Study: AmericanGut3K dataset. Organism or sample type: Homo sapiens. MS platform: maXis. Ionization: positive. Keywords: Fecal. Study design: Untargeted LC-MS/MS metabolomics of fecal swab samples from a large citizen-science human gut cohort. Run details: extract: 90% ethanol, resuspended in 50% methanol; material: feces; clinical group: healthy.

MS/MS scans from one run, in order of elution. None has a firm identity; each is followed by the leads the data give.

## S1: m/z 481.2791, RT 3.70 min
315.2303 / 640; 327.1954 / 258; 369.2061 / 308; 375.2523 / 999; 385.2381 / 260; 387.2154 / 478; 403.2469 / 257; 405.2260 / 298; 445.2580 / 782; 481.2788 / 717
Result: Ion C26H41O8+, likely [M+H]+ of C26H40O8; structure open. (p = 0.80).
Annotated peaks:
481.2788 = C26H41O8+ precursor
445.2580 = C26H37O6+
405.2260 = C23H33O6+
403.2469 = C24H35O5+
387.2154 = C23H31O5+
385.2381 = C24H33O4+
375.2523 = C23H35O4+
369.2061 = C23H29O4+
315.2303 = C21H31O2+

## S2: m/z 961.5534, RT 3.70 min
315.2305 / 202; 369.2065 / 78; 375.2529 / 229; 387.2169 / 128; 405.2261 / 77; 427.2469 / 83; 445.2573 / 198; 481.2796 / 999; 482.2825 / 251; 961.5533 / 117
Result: Best ion formula, uncertain: C52H81O16+. (p = 0.56).
Annotated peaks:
961.5533 = C52H81O16+ precursor
481.2796 = C26H41O8+
445.2573 = C26H37O6+
427.2469 = C26H35O5+
405.2261 = C23H33O6+
387.2169 = C23H31O5+
375.2529 = C23H35O4+
369.2065 = C23H29O4+
315.2305 = C21H31O2+

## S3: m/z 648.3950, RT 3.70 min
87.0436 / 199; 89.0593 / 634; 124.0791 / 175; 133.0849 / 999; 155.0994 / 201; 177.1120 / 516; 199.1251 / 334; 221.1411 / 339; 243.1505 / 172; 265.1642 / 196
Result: Best ion formula, uncertain: C32H58NO12+. This scan alone may not settle the call. (p = 0.78).
Annotated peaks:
265.1642 = C12H25O6+
221.1411 = C13H19NO2+•
177.1120 = C8H17O4+
133.0849 = C6H13O3+
89.0593 = C4H9O2+
87.0436 = C4H7O2+

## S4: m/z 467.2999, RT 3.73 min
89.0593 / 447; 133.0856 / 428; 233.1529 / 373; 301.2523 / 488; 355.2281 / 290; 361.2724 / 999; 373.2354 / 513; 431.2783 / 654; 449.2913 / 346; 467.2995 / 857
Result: Best ion formula, uncertain: C26H43O7+. This scan alone may not settle the call. (p = 0.70).
Annotated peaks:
467.2995 = C26H43O7+ precursor
431.2783 = C26H39O5+
373.2354 = C23H33O4+
361.2724 = C23H37O3+
301.2523 = C21H33O+
233.1529 = C15H21O2+

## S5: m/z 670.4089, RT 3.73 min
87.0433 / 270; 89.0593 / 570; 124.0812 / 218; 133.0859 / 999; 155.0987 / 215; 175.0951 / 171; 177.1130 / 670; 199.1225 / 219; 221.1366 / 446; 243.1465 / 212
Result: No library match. No confident formula. By mass alone: 133.0859 C6H13O3+, 89.0593 C4H9O2+, 87.0433 C4H7O2+. Commonly read as 133.0859 (polyethylene glycol unit), 89.0593 (polyethylene glycol unit), though other structures fit.

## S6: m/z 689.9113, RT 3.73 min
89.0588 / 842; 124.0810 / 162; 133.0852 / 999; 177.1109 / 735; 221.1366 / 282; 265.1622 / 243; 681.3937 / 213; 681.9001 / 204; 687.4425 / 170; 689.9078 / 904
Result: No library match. No confident formula. By mass alone: 89.0588 C4H9O2+. Commonly read as 89.0588 (polyethylene glycol unit), though other structures fit.

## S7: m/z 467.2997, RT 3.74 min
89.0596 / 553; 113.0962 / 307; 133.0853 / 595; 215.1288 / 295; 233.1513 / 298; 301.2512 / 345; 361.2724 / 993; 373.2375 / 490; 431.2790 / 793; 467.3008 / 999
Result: Best ion formula, uncertain: C26H43O7+. (p = 0.77).
Annotated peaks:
467.3008 = C26H43O7+ precursor
431.2790 = C26H39O5+
373.2375 = C23H33O4+
361.2724 = C23H37O3+
301.2512 = C21H33O+
233.1513 = C15H21O2+
113.0962 = C7H13O+

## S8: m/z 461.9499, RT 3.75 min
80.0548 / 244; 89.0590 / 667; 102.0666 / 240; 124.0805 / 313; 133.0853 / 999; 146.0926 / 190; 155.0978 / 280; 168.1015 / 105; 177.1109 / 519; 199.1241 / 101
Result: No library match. No confident formula. By mass alone: 89.0590 C4H9O2+. Commonly read as 89.0590 (polyethylene glycol unit), though other structures fit.

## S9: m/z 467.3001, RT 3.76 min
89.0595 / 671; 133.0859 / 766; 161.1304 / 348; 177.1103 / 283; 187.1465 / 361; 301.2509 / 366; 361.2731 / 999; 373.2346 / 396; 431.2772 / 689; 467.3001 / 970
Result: Best ion formula, uncertain: C26H43O7+. This scan alone may not settle the call. (p = 0.69).
Annotated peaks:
467.3001 = C26H43O7+ precursor
431.2772 = C26H39O5+
373.2346 = C23H33O4+
361.2731 = C23H37O3+
301.2509 = C21H33O+
187.1465 = C14H19+

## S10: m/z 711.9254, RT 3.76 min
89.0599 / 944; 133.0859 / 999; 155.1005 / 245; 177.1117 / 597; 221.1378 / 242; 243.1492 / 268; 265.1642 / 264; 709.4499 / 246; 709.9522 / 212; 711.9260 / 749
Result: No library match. No confident formula. By mass alone: 133.0859 C6H13O3+, 89.0599 C4H9O2+. Commonly read as 133.0859 (polyethylene glycol unit), 89.0599 (polyethylene glycol unit), though other structures fit.

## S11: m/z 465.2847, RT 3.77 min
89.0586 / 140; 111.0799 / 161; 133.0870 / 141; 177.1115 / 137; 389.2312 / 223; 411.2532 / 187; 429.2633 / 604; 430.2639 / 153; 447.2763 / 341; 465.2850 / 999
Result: Best ion formula, uncertain: C26H41O7+. (p = 0.83).
Annotated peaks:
465.2850 = C26H41O7+ precursor
429.2633 = C26H37O5+
411.2532 = C26H35O4+
389.2312 = C23H33O5+
111.0799 = C7H11O+

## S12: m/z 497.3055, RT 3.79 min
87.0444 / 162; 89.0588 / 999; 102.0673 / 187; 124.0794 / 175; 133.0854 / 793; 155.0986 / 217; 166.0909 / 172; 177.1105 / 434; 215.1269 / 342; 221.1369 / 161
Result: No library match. No confident formula. By mass alone: 89.0588 C4H9O2+, 87.0444 C4H7O2+. Commonly read as 89.0588 (polyethylene glycol unit), though other structures fit.

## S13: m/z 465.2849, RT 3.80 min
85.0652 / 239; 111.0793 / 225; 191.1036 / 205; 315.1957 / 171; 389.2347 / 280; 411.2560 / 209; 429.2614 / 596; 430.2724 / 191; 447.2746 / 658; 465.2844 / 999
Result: Best ion formula, uncertain: C26H41O7+. (p = 0.57).
Annotated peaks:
465.2844 = C26H41O7+ precursor
447.2746 = C26H39O6+
430.2724 = C26H38O5+•
429.2614 = C26H37O5+
315.1957 = C20H27O3+
111.0793 = C7H11O+
85.0652 = C5H9O+

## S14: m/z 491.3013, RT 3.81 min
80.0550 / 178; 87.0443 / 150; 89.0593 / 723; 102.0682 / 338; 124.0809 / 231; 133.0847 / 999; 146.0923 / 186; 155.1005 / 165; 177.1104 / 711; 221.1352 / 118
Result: Best ion formula, uncertain: C28H43O7+. This scan alone may not settle the call. (p = 0.73).
Annotated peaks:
87.0443 = C4H7O2+

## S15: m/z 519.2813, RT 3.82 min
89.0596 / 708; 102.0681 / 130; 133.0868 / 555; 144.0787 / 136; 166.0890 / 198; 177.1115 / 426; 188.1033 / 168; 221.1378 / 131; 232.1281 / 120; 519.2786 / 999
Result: Ion C25H43O11+, likely [M+H]+ of C25H42O11; structure open. This scan alone may not settle the call. (p = 0.71).
Structure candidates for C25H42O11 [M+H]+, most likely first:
O=Cc1ccc(OCCOCCOCCOCCOCCOCCOCCOCCOCCO)cc1, p=0.17
other, p=0.83
Annotated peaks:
519.2786 = C25H43O11+ precursor
221.1378 = C10H21O5+
177.1115 = C8H17O4+
89.0596 = C4H9O2+
